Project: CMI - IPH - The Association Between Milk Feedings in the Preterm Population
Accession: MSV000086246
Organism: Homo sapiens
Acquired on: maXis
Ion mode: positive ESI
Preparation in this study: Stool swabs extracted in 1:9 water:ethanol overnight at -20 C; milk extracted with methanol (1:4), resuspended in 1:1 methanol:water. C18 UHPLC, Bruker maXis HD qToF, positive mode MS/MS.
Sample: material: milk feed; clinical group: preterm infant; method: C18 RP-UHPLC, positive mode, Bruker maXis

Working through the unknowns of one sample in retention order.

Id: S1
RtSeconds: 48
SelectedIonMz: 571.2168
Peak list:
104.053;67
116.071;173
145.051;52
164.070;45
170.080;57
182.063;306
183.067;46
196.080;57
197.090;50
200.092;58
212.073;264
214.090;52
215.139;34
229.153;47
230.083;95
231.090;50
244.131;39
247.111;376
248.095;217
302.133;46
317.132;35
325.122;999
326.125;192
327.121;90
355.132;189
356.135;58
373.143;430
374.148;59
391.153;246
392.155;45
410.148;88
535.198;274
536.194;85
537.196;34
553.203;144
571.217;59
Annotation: Mass differences fit H2O to 553.203, 2 H2O to 535.198, C6H12O6 to 391.153, C12H20O10 to 247.111. Small ions: 116.071 C5H10NO2+. Ranked ion formulas (unconfirmed): C31H31N4O7+ (score 0.09, explains 94%).

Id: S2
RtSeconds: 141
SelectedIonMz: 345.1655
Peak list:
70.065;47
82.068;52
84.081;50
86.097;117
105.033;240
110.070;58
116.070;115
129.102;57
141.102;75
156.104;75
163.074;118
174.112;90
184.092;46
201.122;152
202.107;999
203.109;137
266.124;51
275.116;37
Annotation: Small ions: 141.102 C7H13N2O+, 129.102 C6H13N2O+, 116.070 C5H10NO2+, 86.097 C5H12N+. Ranked ion formulas (unconfirmed): C15H25N2O7+ (score 0.43, explains 78%).

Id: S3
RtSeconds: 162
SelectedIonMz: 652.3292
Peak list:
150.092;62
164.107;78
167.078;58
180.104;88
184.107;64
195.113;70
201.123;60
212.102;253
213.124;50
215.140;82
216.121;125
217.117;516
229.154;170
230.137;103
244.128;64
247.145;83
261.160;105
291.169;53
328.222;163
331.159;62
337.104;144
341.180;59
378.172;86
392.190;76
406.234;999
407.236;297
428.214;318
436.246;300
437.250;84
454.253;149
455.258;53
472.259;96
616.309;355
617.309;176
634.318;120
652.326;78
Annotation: Mass differences fit H2O to 634.318, 2 H2O to 616.309, C12H20O10 to 328.222. Small ions: 164.107 C10H14NO+, 150.092 C9H12NO+.

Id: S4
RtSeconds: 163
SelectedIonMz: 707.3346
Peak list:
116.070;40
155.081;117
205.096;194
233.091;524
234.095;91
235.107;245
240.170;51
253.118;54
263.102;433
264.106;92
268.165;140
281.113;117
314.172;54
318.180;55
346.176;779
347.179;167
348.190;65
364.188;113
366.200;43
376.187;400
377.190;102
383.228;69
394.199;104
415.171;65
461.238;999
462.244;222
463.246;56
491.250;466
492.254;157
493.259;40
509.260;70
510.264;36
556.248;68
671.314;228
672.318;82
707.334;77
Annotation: Mass differences fit 2 H2O to 671.314. Ranked ion formulas (unconfirmed): C35H51N2O13+ (score 0.09, explains 97%).

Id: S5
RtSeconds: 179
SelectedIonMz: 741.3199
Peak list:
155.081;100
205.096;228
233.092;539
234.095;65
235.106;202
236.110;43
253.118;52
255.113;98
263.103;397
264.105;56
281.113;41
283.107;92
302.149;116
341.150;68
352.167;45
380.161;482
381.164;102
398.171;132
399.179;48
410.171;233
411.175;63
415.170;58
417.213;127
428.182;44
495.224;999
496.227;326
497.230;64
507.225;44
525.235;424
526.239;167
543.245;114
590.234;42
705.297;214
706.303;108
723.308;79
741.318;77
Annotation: Mass differences fit 2 H2O to 705.297, C12H20O10 to 417.213. Ranked ion formulas (unconfirmed): C38H49N2O13+ (score 0.13, explains 100%).

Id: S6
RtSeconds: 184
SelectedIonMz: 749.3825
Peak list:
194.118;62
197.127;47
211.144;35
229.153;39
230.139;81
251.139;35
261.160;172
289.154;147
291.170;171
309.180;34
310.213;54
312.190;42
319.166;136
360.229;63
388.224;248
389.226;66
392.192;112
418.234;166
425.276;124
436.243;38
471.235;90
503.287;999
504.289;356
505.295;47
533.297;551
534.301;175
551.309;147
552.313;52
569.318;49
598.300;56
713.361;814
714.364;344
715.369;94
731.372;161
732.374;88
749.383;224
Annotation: Mass differences fit H2O to 731.372, 2 H2O to 713.361, C12H20O10 to 425.276.

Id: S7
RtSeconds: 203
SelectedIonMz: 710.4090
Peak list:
70.066;99 [C4H8N+]
72.082;116
155.082;176 [C7H11N2O2+]
169.134;200 [C9H17N2O+]
181.097;66 [C9H13N2O2+]
185.166;74
197.127;166 [C10H17N2O2+]
199.106;167
209.092;208 [C10H13N2O3+]
215.139;999 [C10H19N2O3+]
216.142;112
227.101;142 [C10H15N2O4+]
270.178;60 [C8H24N5O5+]
272.160;515
273.164;64
280.166;399 [C14H22N3O3+]
281.166;63
308.160;218
310.211;100 [C16H28N3O3+]
326.170;220
385.244;177
386.248;74
393.250;240
394.252;53
411.260;60
421.244;166
422.245;52
439.255;228
440.258;77
468.283;55
478.267;227 [C23H36N5O6+]
479.268;80
496.275;210
497.278;110 [C20H41N4O10+]
692.401;63 [C33H54N7O9+ (H2O lost)]
710.410;481 [C33H56N7O10+ (precursor)]
Annotation: Tentatively CC(C)CC(NC(=O)C(NC(=O)C1CCCN1C(=O)C(N)CCC(=O)O)C(C)C)C(=O)NCC(=O)N1CCCC1C(=O)NC(C(=O)O)C(C)C or a related isomer (C33H55N7O10, [M+H]+). Class: Polypeptides.
Structure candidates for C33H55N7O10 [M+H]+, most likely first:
- 0.66 CC(C)CC(NC(=O)C(NC(=O)C1CCCN1C(=O)C(N)CCC(=O)O)C(C)C)C(=O)NCC(=O)N1CCCC1C(=O)NC(C(=O)O)C(C)C
- 0.34 not listed

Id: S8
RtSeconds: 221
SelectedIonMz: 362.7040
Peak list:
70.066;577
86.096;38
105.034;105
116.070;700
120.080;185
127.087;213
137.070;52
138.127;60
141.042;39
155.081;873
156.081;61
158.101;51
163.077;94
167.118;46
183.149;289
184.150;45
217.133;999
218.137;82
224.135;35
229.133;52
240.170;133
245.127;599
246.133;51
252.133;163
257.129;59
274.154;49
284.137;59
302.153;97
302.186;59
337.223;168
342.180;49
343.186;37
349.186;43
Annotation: Small ions: 156.081 C11H10N+, 138.127 C9H16N+, 127.087 C6H11N2O+, 120.080 C8H10N+, 116.070 C5H10NO2+, 70.066 C4H8N+.

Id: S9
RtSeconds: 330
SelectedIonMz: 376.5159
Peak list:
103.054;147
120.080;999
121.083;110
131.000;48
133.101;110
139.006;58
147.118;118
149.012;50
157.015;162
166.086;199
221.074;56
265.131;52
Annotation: Small ions: 133.101 C10H13+, 120.080 C8H10N+, 103.054 C8H7+.

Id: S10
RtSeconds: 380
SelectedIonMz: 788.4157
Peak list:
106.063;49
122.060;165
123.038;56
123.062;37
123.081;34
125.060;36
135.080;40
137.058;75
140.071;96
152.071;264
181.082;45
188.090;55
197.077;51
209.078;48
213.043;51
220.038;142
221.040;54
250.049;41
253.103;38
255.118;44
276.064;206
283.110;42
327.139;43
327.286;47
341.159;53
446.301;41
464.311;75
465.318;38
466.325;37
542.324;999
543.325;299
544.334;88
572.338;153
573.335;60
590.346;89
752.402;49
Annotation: Small ions: 140.071 C7H10NO2+, 122.060 C7H8NO+.

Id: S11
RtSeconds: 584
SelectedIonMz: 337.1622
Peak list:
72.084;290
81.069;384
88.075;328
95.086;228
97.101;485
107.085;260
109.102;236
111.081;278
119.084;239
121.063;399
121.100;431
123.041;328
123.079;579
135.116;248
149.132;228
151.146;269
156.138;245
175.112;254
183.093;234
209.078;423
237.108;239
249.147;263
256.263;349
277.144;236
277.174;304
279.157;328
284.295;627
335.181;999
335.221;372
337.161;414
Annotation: Ion formula probably C18H25O6+. This spectrum alone may not be enough to confirm it.

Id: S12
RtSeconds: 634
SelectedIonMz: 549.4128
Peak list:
74.097;75
95.049;64 [C6H7O+]
95.084;139 [C7H11+]
97.065;132 [C6H9O+]
99.043;105 [C5H7O2+]
101.060;69 [C5H9O2+]
109.101;115 [C8H13+]
113.058;73 [C6H9O2+]
123.041;242 [C5H8NaO2+]
123.080;174 [C8H11O+]
123.117;93 [C9H15+]
127.111;173 [C8H15O+]
132.102;144
137.095;87 [C9H13O+]
139.112;62 [C9H15O+]
153.088;63 [C7H14NaO2+]
155.143;338 [C10H19O+]
163.072;93 [C8H12NaO2+]
165.126;79 [C11H17O+]
179.069;70
181.081;75
195.098;93 [C9H16NaO3+]
197.077;139 [C8H14NaO4+]
223.094;65 [C10H16NaO4+]
235.133;61 [C14H19O3+]
237.111;89 [C13H17O4+]
255.119;183 [C11H20NaO5+]
355.283;589
356.288;180
377.266;297 [C21H38NaO4+]
383.316;377 [C23H43O4+]
384.316;100
405.298;98 [C23H42NaO4+]
547.353;105
547.505;75
549.412;999 [C31H58NaO6+ (precursor)]
Annotation: C31H58NaO6+; most likely C31H58O6 as [M+Na]+. No structure assigned.
